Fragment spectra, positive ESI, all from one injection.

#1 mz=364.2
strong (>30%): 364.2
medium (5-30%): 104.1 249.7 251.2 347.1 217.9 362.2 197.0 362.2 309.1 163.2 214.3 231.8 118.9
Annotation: Tentative composition C19H35NNaO4+. Another ion of the same compound would help confirm this. tR 5.8 min.

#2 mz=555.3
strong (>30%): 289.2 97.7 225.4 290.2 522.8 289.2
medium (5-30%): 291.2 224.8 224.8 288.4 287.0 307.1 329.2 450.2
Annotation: Tentative composition C24H54NaO8P2+. Another ion of the same compound would help confirm this. tR 5.9 min.

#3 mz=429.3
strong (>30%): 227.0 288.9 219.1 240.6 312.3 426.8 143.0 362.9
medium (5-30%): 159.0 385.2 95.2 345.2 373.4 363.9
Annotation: Tentative composition C22H46NaO6+. Another ion of the same compound would help confirm this. tR 6.7 min.

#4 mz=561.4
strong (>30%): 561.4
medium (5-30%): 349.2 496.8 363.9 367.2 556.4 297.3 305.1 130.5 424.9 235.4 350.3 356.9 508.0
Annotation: Tentative composition C28H58NaO9+. Another ion of the same compound would help confirm this. tR 6.8 min.

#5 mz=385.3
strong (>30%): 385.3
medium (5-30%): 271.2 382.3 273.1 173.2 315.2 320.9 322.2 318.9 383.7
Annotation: Tentative composition C20H42NaO5+. Another ion of the same compound would help confirm this. tR 6.9 min.

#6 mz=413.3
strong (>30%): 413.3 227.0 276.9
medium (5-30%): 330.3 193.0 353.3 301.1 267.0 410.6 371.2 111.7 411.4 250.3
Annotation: Tentative composition C22H46NaO5+. Another ion of the same compound would help confirm this. tR 7.6 min.

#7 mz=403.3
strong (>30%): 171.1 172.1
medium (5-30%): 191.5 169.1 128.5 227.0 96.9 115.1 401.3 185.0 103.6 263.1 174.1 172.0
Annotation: Tentative composition C22H43O6+. This scan alone may not settle the call. tR 7.6 min.

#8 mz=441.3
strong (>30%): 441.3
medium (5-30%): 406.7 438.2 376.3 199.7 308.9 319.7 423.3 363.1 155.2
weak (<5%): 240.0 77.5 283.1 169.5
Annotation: Tentative composition C22H42KO6+. Another ion of the same compound would help confirm this. tR 7.6 min.

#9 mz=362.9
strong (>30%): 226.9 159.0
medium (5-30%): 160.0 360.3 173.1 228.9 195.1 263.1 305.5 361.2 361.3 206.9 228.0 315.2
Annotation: Reads as inorganic or metal-containing ion. This scan alone may not settle the call. Estimated probability 0.69. tR 8.2 min.

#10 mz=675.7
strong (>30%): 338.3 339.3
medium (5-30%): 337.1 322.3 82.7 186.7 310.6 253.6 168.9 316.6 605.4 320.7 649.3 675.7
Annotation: Tentative composition C44H87N2O2+. Another ion of the same compound would help confirm this. tR 8.6 min.

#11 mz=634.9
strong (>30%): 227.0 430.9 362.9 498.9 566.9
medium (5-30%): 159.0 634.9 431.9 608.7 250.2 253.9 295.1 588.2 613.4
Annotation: Reads as inorganic or metal-containing ion. This scan alone may not settle the call. Estimated probability 0.70. tR 8.9 min.

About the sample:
Species: Homo sapiens
Mass spectrometer: maXis
Preparation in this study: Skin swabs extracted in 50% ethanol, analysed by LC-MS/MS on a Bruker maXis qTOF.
Time: day 10
Material: facial skin swab
Project: 3D molecular analysis of skin surface Time Course -man-Face. MS/MS Data
Accession: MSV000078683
